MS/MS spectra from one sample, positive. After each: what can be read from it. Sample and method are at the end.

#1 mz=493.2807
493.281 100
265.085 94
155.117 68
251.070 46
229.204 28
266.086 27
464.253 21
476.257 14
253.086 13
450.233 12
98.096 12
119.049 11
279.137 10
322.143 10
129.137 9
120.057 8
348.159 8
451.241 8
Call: Tentatively O=C1CC2NCCCNCCCCN(CCCN1)C(=O)C1c3c(cccc32)OC1c1ccc(O)cc1 or a related isomer (C28H36N4O4, [M+H]+). Retention time: 179 s.
Candidates for C28H36N4O4 [M+H]+, with the chance of each: O=C1C2c3cc(ccc3OC2c2ccc(O)cc2)C2CC(O)=NCCCN1CCCCNCCCN2 (0.27) | O=C1CC2NCCCNCCCCN(CCCN1)C(=O)C=Cc1ccc(O)c(c1)Oc1ccc2cc1 (0.15) | O=C1CC2NCCCNCCCCN(CCCN1)C(=O)C1c3c(cccc32)OC1c1ccc(O)cc1 (0.14) | other (0.44)
Annotated peaks: 98.096 C6H12N+ | 119.049 C8H7O+ | 155.117 C8H15N2O+ | 251.070 C16H11O3+ | 253.086 C16H13O3+ | 265.085 C17H13O3+ | 279.137 C19H19O2+ | 322.143 C20H20NO3+ | 348.159 C22H22NO3+ | 464.253 C27H34N3O4+ (CH3N lost) | 476.257 C28H34N3O4+ (NH3 lost) | 493.281 C28H37N4O4+ precursor

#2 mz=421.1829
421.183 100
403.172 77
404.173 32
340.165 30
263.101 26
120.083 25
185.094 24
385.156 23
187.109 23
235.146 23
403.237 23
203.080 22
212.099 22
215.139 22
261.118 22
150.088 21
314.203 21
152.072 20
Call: Best ion formula, uncertain: C20H30NaO8+. This scan alone may not settle the call. Much of the strong signal is not assigned to this ion. Retention time: 179 s.

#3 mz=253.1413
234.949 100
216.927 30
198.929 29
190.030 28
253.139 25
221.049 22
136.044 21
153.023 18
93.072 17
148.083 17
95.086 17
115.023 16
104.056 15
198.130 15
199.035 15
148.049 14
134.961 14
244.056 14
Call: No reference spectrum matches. Formula: undetermined. Small ions: 95.086 C7H11+. Retention time: 180 s.

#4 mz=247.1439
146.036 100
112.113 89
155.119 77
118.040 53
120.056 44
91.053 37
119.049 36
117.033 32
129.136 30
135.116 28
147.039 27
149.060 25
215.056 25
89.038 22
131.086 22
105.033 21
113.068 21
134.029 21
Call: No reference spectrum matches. Tentative formulas, best first: C14H19N2O2+ 0.61. Assuming C14H19N2O2+: fragment formulas: 155.119 C8H15N2O+, 149.060 C9H9O2+, 135.116 C10H15+, 131.086 C10H11+, 119.049 C8H7O+, 117.033 C8H5O+, 112.113 C7H14N+, 105.033 C7H5O+, 91.053 C7H7+, 89.038 C7H5+. Retention time: 181 s.

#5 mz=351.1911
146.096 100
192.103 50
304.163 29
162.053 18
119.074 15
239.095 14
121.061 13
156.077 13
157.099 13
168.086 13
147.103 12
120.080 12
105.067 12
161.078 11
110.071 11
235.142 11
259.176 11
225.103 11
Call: Ion C18H27N2O5+, likely [M+H]+ of C18H26N2O5; structure open. Retention time: 185 s.
Candidates for C18H26N2O5 [M+H]+, with the chance of each: CC(C)CC(NC(=O)C(Cc1ccccc1)NCCC(=O)O)C(=O)O (0.07) | CC(C)CCC(=O)N(C(C)C(=O)NO)C(Cc1ccccc1)C(=O)O (0.05) | CC(C)CC(NC(=O)C(N)CC(Cc1ccccc1)C(=O)O)C(=O)O (0.04) | other (0.84)
Annotated peaks: 120.080 C8H10N+ | 121.061 C3H9N2O3+ | 146.096 C10H12N+ | 168.086 C5H14NO5+ | 192.103 C11H14NO2+ | 235.142 C13H19N2O2+

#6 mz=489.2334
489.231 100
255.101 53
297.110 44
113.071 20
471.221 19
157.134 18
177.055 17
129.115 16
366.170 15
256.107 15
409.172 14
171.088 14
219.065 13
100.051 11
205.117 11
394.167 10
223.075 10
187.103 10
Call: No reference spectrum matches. Tentative formulas, best first: C24H33N4O7+ 0.17. Mass differences fit H2O to 471.221. Small ions: 157.134 C8H17N2O+, 113.071 C5H9N2O+. Retention time: 188 s.

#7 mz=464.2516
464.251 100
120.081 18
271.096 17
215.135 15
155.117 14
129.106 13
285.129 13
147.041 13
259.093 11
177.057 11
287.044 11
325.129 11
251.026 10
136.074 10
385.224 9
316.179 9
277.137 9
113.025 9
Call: Best ion formula, uncertain: C25H35N3NaO4+. This ion alone may not settle the call. Retention time: 188 s.
Annotated peaks: 120.081 C8H10N+ | 155.117 C8H15N2O+ | 215.135 C8H20N2NaO3+ | 259.093 C13H16NaO4+ | 271.096 C16H15O4+ | 316.179 C19H23N3Na+ | 385.224 C24H30N2NaO+ (CH5NO3 lost) | 464.251 C25H35N3NaO4+ precursor

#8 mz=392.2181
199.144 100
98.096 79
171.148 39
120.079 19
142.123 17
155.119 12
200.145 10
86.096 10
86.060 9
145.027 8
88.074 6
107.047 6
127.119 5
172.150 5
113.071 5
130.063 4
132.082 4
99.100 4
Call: Best ion formula, uncertain: C20H30N3O5+. Retention time: 190 s.
Annotated peaks: 86.060 C4H8NO+ | 86.096 C5H12N+ | 98.096 C6H12N+ | 113.071 C5H9N2O+ | 132.082 C9H10N+ | 142.123 C8H16NO+ | 171.148 C9H19N2O+ | 199.144 C10H19N2O2+

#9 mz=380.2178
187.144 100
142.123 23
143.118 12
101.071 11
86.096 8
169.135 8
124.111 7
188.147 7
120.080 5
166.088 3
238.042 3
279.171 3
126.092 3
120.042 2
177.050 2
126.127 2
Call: Ion C19H30N3O5+, likely [M+H]+ of C19H29N3O5; structure open. Likely class: Polypeptides. Retention time: 190 s.
Candidates for C19H29N3O5 [M+H]+, with the chance of each: Thr-Leu-Phe, CC(C)CC(NC(=O)C(N)C(C)O)C(=O)NC(Cc1ccccc1)C(=O)O (0.12) | Thr-Ile-Phe, CCC(C)C(NC(=O)C(N)C(C)O)C(=O)NC(Cc1ccccc1)C(=O)O (0.11) | other (0.77)
Annotated peaks: 86.096 C5H12N+ | 101.071 C4H9N2O+ | 120.080 C8H10N+ | 124.111 C8H14N+ | 142.123 C8H16NO+ | 143.118 C7H15N2O+ | 187.144 C9H19N2O2+

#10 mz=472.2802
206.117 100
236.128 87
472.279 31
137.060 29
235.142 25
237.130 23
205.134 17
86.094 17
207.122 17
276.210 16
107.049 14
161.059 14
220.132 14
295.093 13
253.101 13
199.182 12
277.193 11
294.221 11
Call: Best ion formula, uncertain: C26H38N3O5+. Retention time: 193 s.
Candidates for C26H37N3O5 [M+H]+, with the chance of each: COc1cc(CCC(=O)NCCCN(CCCCN)C(=O)CCc2ccc(O)cc2)ccc1O (in silico) (0.07) | COc1cc(CCC(=O)NCCCCNCCCNC(=O)CCc2ccc(O)cc2)ccc1O (in silico) (0.03) | other (0.90)
Annotated peaks: 107.049 C7H7O+ | 137.060 C8H9O2+ | 161.059 C10H9O2+ | 199.182 C11H23N2O+ | 205.134 C12H17N2O+ | 206.117 C12H16NO2+ | 220.132 C13H18NO2+ | 236.128 C13H18NO3+ | 253.101 C20H13+ | 294.221 C21H28N+ | 472.279 C26H38N3O5+ precursor

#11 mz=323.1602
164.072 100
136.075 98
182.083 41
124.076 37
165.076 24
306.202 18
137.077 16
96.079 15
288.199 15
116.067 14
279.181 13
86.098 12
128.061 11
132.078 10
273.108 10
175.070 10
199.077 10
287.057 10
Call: Composition C16H23N2O5+; not identified further. This scan alone may not settle the call. Retention time: 193 s.

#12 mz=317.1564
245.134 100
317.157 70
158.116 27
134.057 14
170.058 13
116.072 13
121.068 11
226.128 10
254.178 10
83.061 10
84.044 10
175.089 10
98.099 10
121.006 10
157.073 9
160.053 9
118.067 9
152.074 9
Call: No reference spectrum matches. Formula: undetermined. Small ions: 84.044 C4H6NO+, 83.061 C4H7N2+. Retention time: 193 s.

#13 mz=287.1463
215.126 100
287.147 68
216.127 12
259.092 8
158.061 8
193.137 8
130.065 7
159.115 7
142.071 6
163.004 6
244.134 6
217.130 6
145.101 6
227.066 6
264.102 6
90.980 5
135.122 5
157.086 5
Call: Ion C12H24NaO6+, likely [M+Na]+ of C12H24O6; structure open. This scan alone may not settle the call. Retention time: 196 s.
Candidates for C12H24O6 [M+Na]+, with the chance of each: 3-[2-[2-(2-propoxyethoxy)ethoxy]ethoxy]propanoic acid, CCCOCCOCCOCCOCCC(=O)O (0.23) | CC(O)COC(C)COC(C)COC(C)C(=O)O (in silico) (0.04) | CC(C)OCCOCCOCCOCCC(=O)O (0.03) | other (0.70)
Annotated peaks: 145.101 C11H13+ | 157.086 C8H13O3+ | 287.147 C12H24NaO6+ precursor

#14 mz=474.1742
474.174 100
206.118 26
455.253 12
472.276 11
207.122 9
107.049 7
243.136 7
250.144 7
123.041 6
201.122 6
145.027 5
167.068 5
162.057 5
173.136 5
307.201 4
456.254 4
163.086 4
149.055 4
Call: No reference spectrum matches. Formula: undetermined. Retention time: 196 s.

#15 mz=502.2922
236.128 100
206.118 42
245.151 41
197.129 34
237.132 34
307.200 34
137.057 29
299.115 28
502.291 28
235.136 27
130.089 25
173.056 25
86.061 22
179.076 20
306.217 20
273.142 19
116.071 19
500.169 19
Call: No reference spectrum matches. Formula: undetermined. Small ions: 116.071 C5H10NO2+, 86.061 C4H8NO+. Retention time: 197 s.

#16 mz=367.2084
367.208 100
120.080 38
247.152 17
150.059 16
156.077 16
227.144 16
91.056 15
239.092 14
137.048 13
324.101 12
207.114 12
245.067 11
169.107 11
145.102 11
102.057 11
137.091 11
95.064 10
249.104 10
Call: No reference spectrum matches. Formula: undetermined. Small ions: 145.102 C11H13+. Retention time: 198 s.

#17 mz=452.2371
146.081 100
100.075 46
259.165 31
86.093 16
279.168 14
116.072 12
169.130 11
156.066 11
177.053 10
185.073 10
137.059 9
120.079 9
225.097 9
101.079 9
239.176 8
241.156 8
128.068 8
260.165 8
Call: Ion C22H34N3O7+, likely [M+H]+ of C22H33N3O7; structure open. This scan alone may not settle the call. Retention time: 200 s.
Annotated peaks: 100.075 C5H10NO+ | 137.059 C8H9O2+ | 146.081 C6H12NO3+ | 156.066 C7H10NO3+ | 225.097 C8H17O7+ | 239.176 C13H23N2O2+ | 241.156 C12H21N2O3+ | 259.165 C12H23N2O4+ | 260.165 C16H22NO2+

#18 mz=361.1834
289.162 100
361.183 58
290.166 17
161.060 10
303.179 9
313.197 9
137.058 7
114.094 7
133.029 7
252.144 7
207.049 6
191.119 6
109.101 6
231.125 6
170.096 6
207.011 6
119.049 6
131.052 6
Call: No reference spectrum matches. Formula: undetermined. Small ions: 109.101 C8H13+. Retention time: 203 s.

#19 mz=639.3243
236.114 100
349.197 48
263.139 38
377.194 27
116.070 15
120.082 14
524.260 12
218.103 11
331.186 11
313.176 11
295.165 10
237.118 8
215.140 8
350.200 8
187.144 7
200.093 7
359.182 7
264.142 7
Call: Ion C30H47N4O11+, likely [M+H]+ of C30H46N4O11; structure open. Retention time: 204 s.
Candidates for C30H46N4O11 [M+H]+, with the chance of each: CC(C)CC(NC(=O)C(NCC(=O)C(O)C(O)C(O)CO)C(C)O)C(=O)NC(Cc1ccccc1)C(=O)N1CCCC1C(=O)O (in silico) (0.09) | CCC(C)C(NC(=O)C(NCC(=O)C(O)C(O)C(O)CO)C(C)O)C(=O)NC(Cc1ccccc1)C(=O)N1CCCC1C(=O)O (in silico) (0.09) | other (0.82)
Annotated peaks: 116.070 C5H10NO2+ | 120.082 C8H10N+ | 187.144 C9H19N2O2+ | 200.093 C9H14NO4+ | 215.140 C10H19N2O3+ | 218.103 C9H16NO5+ | 236.114 C9H18NO6+ | 263.139 C14H19N2O3+ | 295.165 C15H23N2O4+ | 313.176 C15H25N2O5+ | 331.186 C15H27N2O6+ | 359.182 C16H27N2O7+ | 524.260 C25H38N3O9+

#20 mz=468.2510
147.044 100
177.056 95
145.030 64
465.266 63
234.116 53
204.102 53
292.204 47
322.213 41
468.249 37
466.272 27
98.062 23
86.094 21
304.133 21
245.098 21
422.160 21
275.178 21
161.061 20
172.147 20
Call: Tentatively COc1cc(C=CC(=O)NCCCCNCCCNC(=O)C=Cc2ccc(O)cc2)ccc1O or a related isomer (C26H33N3O5, [M+H]+). Retention time: 205 s.
Candidates for C26H33N3O5 [M+H]+, with the chance of each: COc1cc(C=CC(=O)NCCCNCCCCNC(=O)C=Cc2ccc(O)cc2)ccc1O (0.16) | COc1cc(C=CC(=O)NCCCCNCCCNC(=O)C=Cc2ccc(O)cc2)ccc1O (0.14) | COc1cc(C=CC(=O)N(CCCN)CCCCNC(=O)C=Cc2ccc(O)cc2)ccc1O (0.07) | COc1cc(C=CC(=O)N(CCCCN)CCCNC(=O)C=Cc2ccc(O)cc2)ccc1O (0.04) | other (0.59)
Annotated peaks: 147.044 C9H7O2+ | 161.061 C10H9O2+ | 177.056 C10H9O3+ | 204.102 C12H14NO2+ | 275.178 C21H23+ | 304.133 C20H18NO2+ | 322.213 C17H28N3O3+ | 468.249 C26H34N3O5+ precursor

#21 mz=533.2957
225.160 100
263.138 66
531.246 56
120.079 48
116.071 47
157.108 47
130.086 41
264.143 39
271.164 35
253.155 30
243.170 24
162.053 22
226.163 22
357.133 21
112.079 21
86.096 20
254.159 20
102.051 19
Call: Ion C27H41N4O7+, likely [M+H]+ of C27H40N4O7; structure open. This scan alone may not settle the call. Retention time: 206 s.
Annotated peaks: 86.096 C5H12N+ | 116.071 C5H10NO2+ | 130.086 C6H12NO2+ | 157.108 C6H13N4O+ | 225.160 C12H21N2O2+ | 243.170 C12H23N2O3+ | 253.155 C13H21N2O3+ | 254.159 C10H24NO6+ | 263.138 C14H19N2O3+ | 264.143 C11H22NO6+ | 271.164 C13H23N2O4+ | 357.133 C20H21O6+

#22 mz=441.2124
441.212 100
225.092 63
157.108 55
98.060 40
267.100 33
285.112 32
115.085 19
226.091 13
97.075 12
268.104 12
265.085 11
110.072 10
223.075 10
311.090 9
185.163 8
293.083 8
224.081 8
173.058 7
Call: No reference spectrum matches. Formula: undetermined. Small ions: 115.085 C5H11N2O+. Retention time: 207 s.

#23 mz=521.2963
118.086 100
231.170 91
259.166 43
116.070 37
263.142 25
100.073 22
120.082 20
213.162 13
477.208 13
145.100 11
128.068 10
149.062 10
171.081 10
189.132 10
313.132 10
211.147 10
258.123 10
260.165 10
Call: Best ion formula, uncertain: C26H41N4O7+. Retention time: 208 s.
Annotated peaks: 116.070 C5H10NO2+ | 118.086 C5H12NO2+ | 145.100 C11H13+ | 171.081 C12H11O+ | 211.147 C16H19+ | 231.170 C11H23N2O3+ | 258.123 C14H16N3O2+ | 259.166 C12H23N2O4+ | 260.165 C16H22NO2+

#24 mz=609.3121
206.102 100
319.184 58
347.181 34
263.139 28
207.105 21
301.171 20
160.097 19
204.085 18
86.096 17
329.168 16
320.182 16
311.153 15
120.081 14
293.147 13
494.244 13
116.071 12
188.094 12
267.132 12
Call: Ion C29H45N4O10+, likely [M+H]+ of C29H44N4O10; structure open. This scan alone may not settle the call. Retention time: 209 s.
Annotated peaks: 86.096 C5H12N+ | 116.071 C5H10NO2+ | 120.081 C8H10N+ | 160.097 C7H14NO3+ | 206.102 C8H16NO5+ | 263.139 C14H19N2O3+ | 267.132 C13H19N2O4+ | 319.184 C14H27N2O6+ | 320.182 C13H26N3O6+ | 347.181 C15H27N2O7+

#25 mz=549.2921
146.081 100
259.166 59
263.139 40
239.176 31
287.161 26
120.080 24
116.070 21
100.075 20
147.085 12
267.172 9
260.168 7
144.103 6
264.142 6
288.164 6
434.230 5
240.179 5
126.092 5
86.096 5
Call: Best ion formula, uncertain: C27H41N4O8+. Retention time: 212 s.
Annotated peaks: 86.096 C5H12N+ | 100.075 C5H10NO+ | 116.070 C5H10NO2+ | 120.080 C8H10N+ | 126.092 C7H12NO+ | 144.103 C7H14NO2+ | 146.081 C6H12NO3+ | 239.176 C13H23N2O2+ | 259.166 C12H23N2O4+ | 263.139 C14H19N2O3+ | 267.172 C14H23N2O3+ | 287.161 C13H23N2O5+ | 434.230 C22H32N3O6+

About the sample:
Organism or sample type: Mus musculus
Mass spectrometer: maXis
Sample metadata: time: day after treatment: d10; material: feces; method: C18 reverse phase, positive ESI LC-MS/MS; treatment stage: Post-treatment; treatment: drinking water only (control)
Tags: Metabolomics
Repository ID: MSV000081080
